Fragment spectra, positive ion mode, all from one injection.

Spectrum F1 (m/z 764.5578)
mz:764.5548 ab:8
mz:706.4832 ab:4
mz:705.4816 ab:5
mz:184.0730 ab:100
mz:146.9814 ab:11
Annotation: Probably PC O-36:6, C44H78NO7P, as [M+H]+. Confidence 0.82. tR 7.8 min.
Peaks: 764.5548 precursor | 706.4832 C40H69NO7P+ loss of C4H10 | 705.4816 C41H70O7P+ loss of C3H9N | 184.0730 C5H15NO4P+

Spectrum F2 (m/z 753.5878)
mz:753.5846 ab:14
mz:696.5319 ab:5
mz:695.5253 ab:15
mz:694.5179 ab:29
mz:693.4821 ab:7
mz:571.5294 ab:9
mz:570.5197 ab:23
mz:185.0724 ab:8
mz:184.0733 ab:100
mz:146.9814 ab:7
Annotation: Best ion formula, uncertain: C41H83N2NaO6P+. Likely class: Sphingolipids. Confidence 0.81. tR 7.9 min.
Peaks: 753.5846 precursor | 696.5319 C38H76NNaO6P+ loss of C3H7N | 694.5179 C38H74NNaO6P+ loss of C3H9N | 146.9814 C2H5NaO4P+

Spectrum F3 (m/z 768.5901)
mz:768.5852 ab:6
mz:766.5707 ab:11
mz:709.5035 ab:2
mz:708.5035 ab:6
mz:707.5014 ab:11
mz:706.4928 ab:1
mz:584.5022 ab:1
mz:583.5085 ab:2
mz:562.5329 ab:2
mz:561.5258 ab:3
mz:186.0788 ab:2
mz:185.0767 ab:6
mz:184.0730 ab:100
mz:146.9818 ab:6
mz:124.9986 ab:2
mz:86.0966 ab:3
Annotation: Probably PC O-36:4, C44H82NO7P, as [M+H]+. A better scan would help confirm this. Confidence 0.77. tR 8.3 min.
Peaks: 768.5852 precursor | 184.0730 C5H15NO4P+

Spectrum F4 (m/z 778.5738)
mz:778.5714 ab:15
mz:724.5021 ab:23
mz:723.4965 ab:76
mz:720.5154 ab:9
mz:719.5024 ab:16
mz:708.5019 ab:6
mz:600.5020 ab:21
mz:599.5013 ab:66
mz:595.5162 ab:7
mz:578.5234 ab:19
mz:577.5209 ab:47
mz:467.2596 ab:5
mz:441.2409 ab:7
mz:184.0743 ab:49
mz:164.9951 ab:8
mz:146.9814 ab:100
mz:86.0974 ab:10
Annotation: Best ion formula, uncertain: C43H82NNaO7P+. tR 8.7 min.
Peaks: 778.5714 precursor | 719.5024 C40H73NaO7P+ loss of C3H9N | 577.5209 C37H69O4+ | 441.2409 C23H38O6P+ | 146.9814 C2H5NaO4P+ | 86.0974 C5H12N+

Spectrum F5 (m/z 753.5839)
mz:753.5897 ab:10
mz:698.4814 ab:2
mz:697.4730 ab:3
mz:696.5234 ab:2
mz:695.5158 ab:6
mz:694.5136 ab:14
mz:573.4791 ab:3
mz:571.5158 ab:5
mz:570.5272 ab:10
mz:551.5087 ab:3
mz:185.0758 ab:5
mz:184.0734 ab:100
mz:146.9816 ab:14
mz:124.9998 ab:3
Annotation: Best ion formula, uncertain: C41H83N2NaO6P+. Confidence 0.67. tR 8.8 min.
Peaks: 753.5897 precursor | 694.5136 C38H74NNaO6P+ loss of C3H9N | 571.5158 C35H68N2NaO2+ | 146.9816 C2H5NaO4P+

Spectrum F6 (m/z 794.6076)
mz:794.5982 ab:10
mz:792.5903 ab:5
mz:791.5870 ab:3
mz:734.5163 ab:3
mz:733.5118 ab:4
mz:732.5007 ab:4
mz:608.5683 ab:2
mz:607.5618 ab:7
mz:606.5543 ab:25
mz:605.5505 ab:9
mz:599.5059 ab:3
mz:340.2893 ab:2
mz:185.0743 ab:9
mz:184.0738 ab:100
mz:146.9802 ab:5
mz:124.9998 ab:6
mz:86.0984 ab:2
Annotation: Likely formula C46H84NO7P ([M+H]+, ion C46H85NO7P+). Likely class: Glycerophospholipids. A better scan would help confirm this. Confidence 0.83. tR 9.3 min.
Peaks: 794.5982 precursor | 605.5505 C39H73O4+ | 184.0738 C5H15NO4P+ | 124.9998 C2H6O4P+

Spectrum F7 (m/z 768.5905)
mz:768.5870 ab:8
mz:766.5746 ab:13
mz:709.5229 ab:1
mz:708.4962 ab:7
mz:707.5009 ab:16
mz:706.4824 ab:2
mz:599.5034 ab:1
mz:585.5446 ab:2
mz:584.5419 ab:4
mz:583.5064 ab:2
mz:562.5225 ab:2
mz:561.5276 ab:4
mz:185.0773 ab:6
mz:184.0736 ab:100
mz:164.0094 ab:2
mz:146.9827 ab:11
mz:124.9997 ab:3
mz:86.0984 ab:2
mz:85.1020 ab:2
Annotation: Best ion formula, uncertain: C44H83NO7P+. Likely class: Glycerophospholipids. Another ion of the same compound would help confirm this. Confidence 0.69. tR 9.4 min.
Peaks: 768.5870 precursor | 184.0736 C5H15NO4P+

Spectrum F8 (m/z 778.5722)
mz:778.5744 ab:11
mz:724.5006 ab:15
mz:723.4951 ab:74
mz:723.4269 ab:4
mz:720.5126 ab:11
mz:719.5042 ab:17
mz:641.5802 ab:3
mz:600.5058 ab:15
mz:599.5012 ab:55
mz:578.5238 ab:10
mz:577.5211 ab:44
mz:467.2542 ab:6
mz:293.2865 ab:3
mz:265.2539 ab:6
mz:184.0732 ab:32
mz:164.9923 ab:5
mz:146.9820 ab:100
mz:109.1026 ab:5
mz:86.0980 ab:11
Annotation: Best ion formula, uncertain: C43H82NNaO7P+. tR 9.7 min.
Peaks: 778.5744 precursor | 577.5211 C37H69O4+ | 467.2542 C23H41NaO6P+ | 265.2539 C18H33O+ | 164.9923 C2H7NaO5P+ | 146.9820 C2H5NaO4P+

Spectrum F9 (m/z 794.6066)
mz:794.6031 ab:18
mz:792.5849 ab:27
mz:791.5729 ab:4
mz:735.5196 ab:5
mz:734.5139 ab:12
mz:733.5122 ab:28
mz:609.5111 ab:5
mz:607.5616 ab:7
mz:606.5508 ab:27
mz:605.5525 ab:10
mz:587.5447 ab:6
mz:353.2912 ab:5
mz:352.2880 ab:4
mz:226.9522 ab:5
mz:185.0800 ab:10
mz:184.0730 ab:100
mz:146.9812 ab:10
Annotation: Likely formula C46H84NO7P ([M+H]+, ion C46H85NO7P+). Likely class: Glycerophospholipids. A better scan would help confirm this. Confidence 0.81. tR 10.0 min.
Peaks: 794.6031 precursor | 605.5525 C39H73O4+ | 185.0800 C9H13O4+ | 184.0730 C5H15NO4P+

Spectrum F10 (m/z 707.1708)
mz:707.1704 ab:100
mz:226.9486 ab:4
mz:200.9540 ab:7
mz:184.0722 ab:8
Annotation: Reads as siloxane background ion. A better scan would help confirm this. Confidence 0.93. tR 10.0 min.

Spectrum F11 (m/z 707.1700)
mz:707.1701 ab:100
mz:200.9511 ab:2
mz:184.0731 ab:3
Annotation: Reads as siloxane background ion. A better scan would help confirm this. Confidence 0.93. tR 10.0 min.

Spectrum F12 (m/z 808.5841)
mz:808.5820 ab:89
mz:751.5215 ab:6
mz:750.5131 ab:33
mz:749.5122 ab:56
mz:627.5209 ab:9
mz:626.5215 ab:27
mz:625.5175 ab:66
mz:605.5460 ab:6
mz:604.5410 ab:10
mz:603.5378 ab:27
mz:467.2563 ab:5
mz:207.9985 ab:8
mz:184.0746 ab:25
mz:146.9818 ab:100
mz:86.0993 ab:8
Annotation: Likely formula C44H84NO8P ([M+Na]+, ion C44H84NNaO8P+). Likely class: Glycerophospholipids. Confidence 0.71. tR 10.3 min.
Peaks: 808.5820 precursor | 751.5215 C41H77NaO8P+ loss of C3H7N | 750.5131 C41H76NaO8P+• | 749.5122 C41H75NaO8P+ loss of C3H9N | 605.5460 C37H74NaO4+ | 467.2563 C23H41NaO6P+ | 207.9985 C3H8NNaO6P+ | 146.9818 C2H5NaO4P+

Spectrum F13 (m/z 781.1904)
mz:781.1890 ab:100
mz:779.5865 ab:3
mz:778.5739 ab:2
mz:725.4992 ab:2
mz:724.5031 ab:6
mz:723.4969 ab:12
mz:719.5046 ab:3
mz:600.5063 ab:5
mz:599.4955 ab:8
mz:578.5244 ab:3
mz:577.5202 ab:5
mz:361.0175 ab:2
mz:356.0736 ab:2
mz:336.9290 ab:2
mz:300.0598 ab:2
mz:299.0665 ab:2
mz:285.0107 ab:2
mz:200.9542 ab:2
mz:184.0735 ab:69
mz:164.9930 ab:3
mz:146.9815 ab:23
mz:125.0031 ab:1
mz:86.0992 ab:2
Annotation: Reads as siloxane background ion. A better scan would help confirm this. Confidence 0.93. tR 10.5 min.

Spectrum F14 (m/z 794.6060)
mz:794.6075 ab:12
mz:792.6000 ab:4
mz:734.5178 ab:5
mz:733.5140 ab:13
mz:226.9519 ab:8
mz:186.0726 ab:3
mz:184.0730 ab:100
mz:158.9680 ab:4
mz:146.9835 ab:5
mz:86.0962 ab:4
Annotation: Best ion formula, uncertain: C46H85NO7P+. Confidence 0.63. tR 10.5 min.
Peaks: 794.6075 precursor | 184.0730 C5H15NO4P+ | 158.9680 CH4O7P+ | 146.9835 C4H4O4P+

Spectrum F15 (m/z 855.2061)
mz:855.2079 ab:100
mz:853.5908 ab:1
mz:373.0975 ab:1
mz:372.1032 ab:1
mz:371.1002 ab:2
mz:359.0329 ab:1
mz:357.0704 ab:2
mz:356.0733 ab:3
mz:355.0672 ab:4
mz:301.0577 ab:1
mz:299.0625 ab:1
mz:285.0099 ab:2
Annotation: Reads as siloxane background ion. Confidence 0.95. tR 10.9 min.

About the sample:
Mass spectrometer: maXis
Sample: run type: blank; method: C18 RP-UHPLC, positive ESI, maXis Impact
Data set: Sytem wide MS class 2018 Food group 1 meat
Keywords: meat, food, GFOP
